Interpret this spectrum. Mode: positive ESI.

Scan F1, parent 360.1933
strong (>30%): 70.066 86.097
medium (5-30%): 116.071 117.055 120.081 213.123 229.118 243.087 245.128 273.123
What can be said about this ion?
[M+H]+ of C19H25N3O4; a weak lead is Phe-Pro-Pro, NC(Cc1ccccc1)C(=O)N1CCCC1C(=O)N1CCCC1C(=O)O or something close to it. A better scan would help confirm this. (p = 0.60). Elutes at 2.3 min.
Peaks: m/z 273.123 C15H17N2O3+ (C4H9NO lost); m/z 245.128 C14H17N2O2+; m/z 229.118 C10H17N2O4+; m/z 213.123 C10H17N2O3+; m/z 120.081 C8H10N+; m/z 117.055 C5H9O3+; m/z 116.071 C5H10NO2+; m/z 86.097 C5H12N+; m/z 70.066 C4H8N+
Chance of each structure for C19H25N3O4 [M+H]+: 0.60 Phe-Pro-Pro, NC(Cc1ccccc1)C(=O)N1CCCC1C(=O)N1CCCC1C(=O)O; 0.40 none of these

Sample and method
Source: Mus musculus
Acquired on: Q Exactive Plus
Method: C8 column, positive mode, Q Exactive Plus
Material: liver
Time: 17 days after infection
Health: acute Chagas disease
Strain: C3H/HeJ
Treatment: infected, benznidazole
Study: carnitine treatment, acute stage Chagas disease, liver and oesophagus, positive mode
